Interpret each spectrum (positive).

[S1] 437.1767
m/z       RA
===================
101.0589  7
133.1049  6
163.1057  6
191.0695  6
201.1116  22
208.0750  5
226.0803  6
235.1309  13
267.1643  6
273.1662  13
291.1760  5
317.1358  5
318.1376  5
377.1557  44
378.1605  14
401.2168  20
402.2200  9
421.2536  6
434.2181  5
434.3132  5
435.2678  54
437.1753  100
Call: Ion formula probably C20H30NaO9+. This scan alone may not settle the call. Retention time: 4.2 min.

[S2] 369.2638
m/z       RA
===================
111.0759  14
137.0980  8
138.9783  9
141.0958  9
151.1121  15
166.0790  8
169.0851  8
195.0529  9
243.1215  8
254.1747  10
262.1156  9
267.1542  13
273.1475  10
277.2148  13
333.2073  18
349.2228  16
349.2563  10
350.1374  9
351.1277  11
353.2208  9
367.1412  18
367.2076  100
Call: Ion formula probably C21H37O5+. Much of the strong signal is not assigned to this ion. Retention time: 3.9 min.

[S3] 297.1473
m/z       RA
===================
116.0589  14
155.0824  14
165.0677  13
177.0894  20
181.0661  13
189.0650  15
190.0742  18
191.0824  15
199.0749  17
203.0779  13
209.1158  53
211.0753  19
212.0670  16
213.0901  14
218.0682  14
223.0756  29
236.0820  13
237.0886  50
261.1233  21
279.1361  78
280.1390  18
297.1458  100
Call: Ion formula probably C19H21O3+. This scan alone may not settle the call. Retention time: 3.8 min.
Peak formulas, by exact mass: 297.1458 C19H21O3+ precursor; 279.1361 C19H19O2+; 261.1233 C19H17O+; 237.0886 C16H13O2+; 223.0756 C15H11O2+; 213.0901 C14H13O2+; 211.0753 C14H11O2+; 209.1158 C12H17O3+; 199.0749 C13H11O2+; 191.0824 C15H11+; 177.0894 C11H13O2+; 165.0677 C13H9+

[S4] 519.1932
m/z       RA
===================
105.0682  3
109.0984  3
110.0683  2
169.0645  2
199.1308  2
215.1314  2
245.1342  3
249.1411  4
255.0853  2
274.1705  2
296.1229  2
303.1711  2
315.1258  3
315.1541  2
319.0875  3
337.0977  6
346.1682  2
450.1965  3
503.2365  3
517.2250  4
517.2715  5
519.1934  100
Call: Ion formula probably C23H32N2NaO10+. Another ion of the same compound would help confirm this. Retention time: 3.7 min.
Peak formulas, by exact mass: 519.1934 C23H32N2NaO10+ precursor; 315.1258 C11H23O10+; 249.1411 C10H21N2O5+; 169.0645 C12H9O+

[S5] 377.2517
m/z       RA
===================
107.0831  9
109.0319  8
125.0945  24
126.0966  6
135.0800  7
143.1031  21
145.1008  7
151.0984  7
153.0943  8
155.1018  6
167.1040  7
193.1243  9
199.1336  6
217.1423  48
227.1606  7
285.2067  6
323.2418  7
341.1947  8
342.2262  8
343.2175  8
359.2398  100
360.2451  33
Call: Ion formula probably C19H37O7+. Retention time: 3.9 min.
Peak formulas, by exact mass: 359.2398 C19H35O6+; 323.2418 C16H35O6+; 285.2067 C16H29O4+; 227.1606 C13H23O3+; 217.1423 C11H21O4+; 199.1336 C11H19O3+; 167.1040 C10H15O2+; 145.1008 C11H13+; 135.0800 C9H11O+; 125.0945 C8H13O+; 107.0831 C8H11+

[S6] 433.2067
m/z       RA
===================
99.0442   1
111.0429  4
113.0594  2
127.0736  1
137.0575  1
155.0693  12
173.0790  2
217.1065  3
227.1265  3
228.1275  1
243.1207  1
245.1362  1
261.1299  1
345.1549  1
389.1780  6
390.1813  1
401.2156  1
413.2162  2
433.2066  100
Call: Ion C20H33O10+, likely [M+H]+ of C20H32O10; structure open. Retention time: 4.1 min.
Peak formulas, by exact mass: 433.2066 C20H33O10+ precursor; 389.1780 C18H29O9+; 345.1549 C16H25O8+; 261.1299 C12H21O6+; 245.1362 C12H21O5+; 243.1207 C12H19O5+; 227.1265 C12H19O4+; 217.1065 C10H17O5+; 173.0790 C8H13O4+; 155.0693 C8H11O3+; 137.0575 C8H9O2+; 127.0736 C7H11O2+; 113.0594 C6H9O2+; 111.0429 C6H7O2+; 99.0442 C5H7O2+
Candidates for C20H32O10 [M+H]+, with the chance of each: 1,4,7,14,17,20-hexaoxacyclohexacosane-8,13,21,26-tetrone, O=C1CCCCC(=O)OCCOCCOC(=O)CCCCC(=O)OCCOCCO1 0.49; not listed 0.51

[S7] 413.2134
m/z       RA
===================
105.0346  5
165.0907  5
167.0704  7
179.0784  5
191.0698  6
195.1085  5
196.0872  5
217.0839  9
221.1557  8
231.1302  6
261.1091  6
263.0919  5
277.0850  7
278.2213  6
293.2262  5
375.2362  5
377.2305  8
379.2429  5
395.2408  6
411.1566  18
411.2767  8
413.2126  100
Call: Ion formula C19H34NaO8+; adduct and structure open. Another ion of the same compound would help confirm this. Retention time: 3.9 min.

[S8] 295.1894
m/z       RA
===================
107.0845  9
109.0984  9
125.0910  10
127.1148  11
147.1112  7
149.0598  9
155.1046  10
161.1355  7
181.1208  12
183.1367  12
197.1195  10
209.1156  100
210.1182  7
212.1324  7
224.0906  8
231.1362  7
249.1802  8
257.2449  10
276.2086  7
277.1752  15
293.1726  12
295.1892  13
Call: Ion formula probably C17H27O4+. This scan alone may not settle the call. Retention time: 3.8 min.
Peak formulas, by exact mass: 295.1892 C17H27O4+ precursor; 277.1752 C17H25O3+; 231.1362 C15H19O2+; 209.1156 C12H17O3+; 183.1367 C11H19O2+; 181.1208 C11H17O2+; 155.1046 C9H15O2+; 149.0598 C9H9O2+; 107.0845 C8H11+

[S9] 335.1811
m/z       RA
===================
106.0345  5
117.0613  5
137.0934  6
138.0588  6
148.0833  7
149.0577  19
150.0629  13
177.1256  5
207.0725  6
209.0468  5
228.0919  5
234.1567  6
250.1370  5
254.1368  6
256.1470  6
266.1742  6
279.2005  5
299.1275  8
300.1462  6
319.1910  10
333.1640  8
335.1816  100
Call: Ion formula probably C17H28NaO5+. Another ion of the same compound would help confirm this. Retention time: 3.7 min.

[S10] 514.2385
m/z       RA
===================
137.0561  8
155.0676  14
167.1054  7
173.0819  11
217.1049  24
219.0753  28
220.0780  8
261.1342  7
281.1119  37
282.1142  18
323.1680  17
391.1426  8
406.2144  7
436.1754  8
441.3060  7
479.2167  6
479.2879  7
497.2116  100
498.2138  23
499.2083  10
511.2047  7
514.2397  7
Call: Ion C23H36N3O10+, likely [M+NH4]+ of C23H32N2O10; structure open. This scan alone may not settle the call. Retention time: 4.0 min.
Peak formulas, by exact mass: 514.2397 C23H36N3O10+ precursor; 497.2116 C23H33N2O10+; 406.2144 C17H32N3O8+; 323.1680 C14H27O8+; 281.1119 C13H17N2O5+; 219.0753 C11H11N2O3+; 217.1049 C10H17O5+; 167.1054 C10H15O2+; 137.0561 C3H9N2O4+

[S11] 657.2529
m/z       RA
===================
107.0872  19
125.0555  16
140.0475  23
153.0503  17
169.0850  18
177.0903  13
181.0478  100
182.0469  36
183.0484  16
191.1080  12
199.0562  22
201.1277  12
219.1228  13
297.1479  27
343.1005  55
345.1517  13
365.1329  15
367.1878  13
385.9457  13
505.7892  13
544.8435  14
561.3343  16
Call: Ion formula probably C34H41O13+. This scan alone may not settle the call. Retention time: 3.7 min.
Peak formulas, by exact mass: 367.1878 C23H27O4+; 365.1329 C22H21O5+; 345.1517 C16H25O8+; 343.1005 C15H19O9+; 297.1479 C19H21O3+; 219.1228 C10H19O5+; 201.1277 C14H17O+; 181.0478 C9H9O4+; 177.0903 C11H13O2+; 169.0850 C9H13O3+

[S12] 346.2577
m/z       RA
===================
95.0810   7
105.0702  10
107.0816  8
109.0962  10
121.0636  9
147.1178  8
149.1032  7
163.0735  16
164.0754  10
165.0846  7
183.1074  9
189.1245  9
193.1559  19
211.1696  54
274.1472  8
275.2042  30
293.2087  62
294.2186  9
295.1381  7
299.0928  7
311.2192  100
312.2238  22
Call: Ion formula probably C18H36NO5+. Retention time: 3.8 min.
Peak formulas, by exact mass: 311.2192 C18H31O4+; 293.2087 C18H29O3+; 211.1696 C13H23O2+; 189.1245 C13H17O+; 163.0735 C10H11O2+; 147.1178 C11H15+; 121.0636 C8H9O+; 105.0702 C8H9+

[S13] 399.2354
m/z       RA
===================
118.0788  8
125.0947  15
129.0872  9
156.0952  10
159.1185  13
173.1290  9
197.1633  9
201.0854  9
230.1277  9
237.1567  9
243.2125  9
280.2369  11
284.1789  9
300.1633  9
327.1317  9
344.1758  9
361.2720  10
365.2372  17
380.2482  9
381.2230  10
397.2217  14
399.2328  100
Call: Ion formula C19H36NaO7+; adduct and structure open. Another ion of the same compound would help confirm this. Retention time: 3.9 min.

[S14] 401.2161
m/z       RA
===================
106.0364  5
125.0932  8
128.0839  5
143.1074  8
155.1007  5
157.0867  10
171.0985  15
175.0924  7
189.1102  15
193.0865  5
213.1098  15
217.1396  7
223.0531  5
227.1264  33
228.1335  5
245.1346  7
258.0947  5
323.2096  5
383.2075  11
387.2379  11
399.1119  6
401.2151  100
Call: Ion formula probably C20H33O8+. This scan alone may not settle the call. Retention time: 4.1 min.

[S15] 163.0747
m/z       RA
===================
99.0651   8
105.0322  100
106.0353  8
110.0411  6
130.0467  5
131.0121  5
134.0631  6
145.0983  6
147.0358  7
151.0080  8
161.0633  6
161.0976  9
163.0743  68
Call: Ion formula C10H11O2+; adduct and structure open. This scan alone may not settle the call. Retention time: 3.9 min.
Peak formulas, by exact mass: 163.0743 C10H11O2+ precursor; 105.0322 C7H5O+
Candidates, with the chance of each: Allyl benzoate, C=CCOC(=O)c1ccccc1 as [M+H]+ 0.30; Benzoylacetone, CC(=O)CC(=O)c1ccccc1 as [M+H]+ 0.09; 3-hydroxypropyl benzoate, O=C(OCCCO)c1ccccc1 as [M+H-H2O]+ 0.05; not listed 0.56

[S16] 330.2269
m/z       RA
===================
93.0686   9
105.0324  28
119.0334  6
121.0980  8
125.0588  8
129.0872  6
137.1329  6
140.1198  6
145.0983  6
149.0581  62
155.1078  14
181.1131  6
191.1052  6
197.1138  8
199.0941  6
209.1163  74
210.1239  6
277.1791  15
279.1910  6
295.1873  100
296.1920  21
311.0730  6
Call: Ion formula probably C17H32NO5+. Retention time: 3.8 min.
Peak formulas, by exact mass: 295.1873 C17H27O4+; 277.1791 C17H25O3+; 199.0941 C10H15O4+; 197.1138 C11H17O3+; 149.0581 C9H9O2+; 137.1329 C10H17+; 125.0588 C7H9O2+; 119.0334 C4H7O4+; 105.0324 C7H5O+; 93.0686 C7H9+

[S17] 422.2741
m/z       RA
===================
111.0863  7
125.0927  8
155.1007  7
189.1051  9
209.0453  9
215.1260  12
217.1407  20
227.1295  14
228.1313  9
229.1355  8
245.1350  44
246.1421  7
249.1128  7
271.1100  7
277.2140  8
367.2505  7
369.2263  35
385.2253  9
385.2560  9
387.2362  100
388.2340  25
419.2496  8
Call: Ion formula C20H40NO8+; adduct and structure open. This scan alone may not settle the call. Retention time: 4.1 min.
Peak formulas, by exact mass: 388.2340 C19H34NO7+; 387.2362 C20H35O7+; 369.2263 C20H33O6+; 277.2140 C18H29O2+; 245.1350 C12H21O5+; 217.1407 C11H21O4+; 215.1260 C11H19O4+

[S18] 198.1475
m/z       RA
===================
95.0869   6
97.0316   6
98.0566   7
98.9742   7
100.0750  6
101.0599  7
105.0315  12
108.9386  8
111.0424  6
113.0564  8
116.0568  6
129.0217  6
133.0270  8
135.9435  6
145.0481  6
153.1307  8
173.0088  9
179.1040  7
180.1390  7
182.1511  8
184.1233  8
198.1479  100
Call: Ion formula probably C11H20NO2+. This scan alone may not settle the call. Retention time: 3.6 min.

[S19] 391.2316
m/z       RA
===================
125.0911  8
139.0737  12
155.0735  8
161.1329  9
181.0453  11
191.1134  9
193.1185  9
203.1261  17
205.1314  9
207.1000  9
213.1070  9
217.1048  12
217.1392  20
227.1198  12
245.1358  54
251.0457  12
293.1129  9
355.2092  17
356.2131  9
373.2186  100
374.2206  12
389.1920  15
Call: Ion formula probably C19H35O8+. Retention time: 3.9 min.
Peak formulas, by exact mass: 373.2186 C19H33O7+; 355.2092 C19H31O6+; 245.1358 C12H21O5+; 217.1048 C10H17O5+; 207.1000 C12H15O3+; 203.1261 C10H19O4+; 161.1329 C12H17+; 139.0737 C8H11O2+

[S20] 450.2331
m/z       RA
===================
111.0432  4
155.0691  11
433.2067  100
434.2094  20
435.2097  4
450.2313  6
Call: [M+NH4]+ of C20H32O10, probably 1,4,7,14,17,20-hexaoxacyclohexacosane-8,13,21,26-tetrone, O=C1CCCCC(=O)OCCOCCOC(=O)CCCCC(=O)OCCOCCO1. Retention time: 4.0 min.
Peak formulas, by exact mass: 450.2313 C20H36NO10+ precursor; 433.2067 C20H33O10+; 155.0691 C8H11O3+
Candidates for C20H32O10 [M+NH4]+, with the chance of each: 1,4,7,14,17,20-hexaoxacyclohexacosane-8,13,21,26-tetrone, O=C1CCCCC(=O)OCCOCCOC(=O)CCCCC(=O)OCCOCCO1 0.72; not listed 0.28

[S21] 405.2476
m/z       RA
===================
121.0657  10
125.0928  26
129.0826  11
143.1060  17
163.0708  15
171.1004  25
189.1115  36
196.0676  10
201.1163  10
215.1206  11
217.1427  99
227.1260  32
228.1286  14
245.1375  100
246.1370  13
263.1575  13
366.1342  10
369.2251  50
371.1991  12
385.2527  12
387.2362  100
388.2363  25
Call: Ion formula probably C20H37O8+. Retention time: 4.1 min.
Peak formulas, by exact mass: 387.2362 C20H35O7+; 369.2251 C20H33O6+; 245.1375 C12H21O5+; 227.1260 C12H19O4+; 217.1427 C11H21O4+; 189.1115 C9H17O4+; 171.1004 C9H15O3+; 143.1060 C8H15O2+; 121.0657 C8H9O+

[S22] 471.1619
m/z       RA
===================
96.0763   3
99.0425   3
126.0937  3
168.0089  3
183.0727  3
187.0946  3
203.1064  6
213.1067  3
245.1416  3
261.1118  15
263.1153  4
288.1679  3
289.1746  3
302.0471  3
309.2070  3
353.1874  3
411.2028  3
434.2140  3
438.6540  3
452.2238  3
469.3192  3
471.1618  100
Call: Ion formula probably C20H32KO10+. Another ion of the same compound would help confirm this. Retention time: 4.0 min.

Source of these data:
Source: Homo sapiens
MS platform: maXis
Sample: material: skin swab
Dataset: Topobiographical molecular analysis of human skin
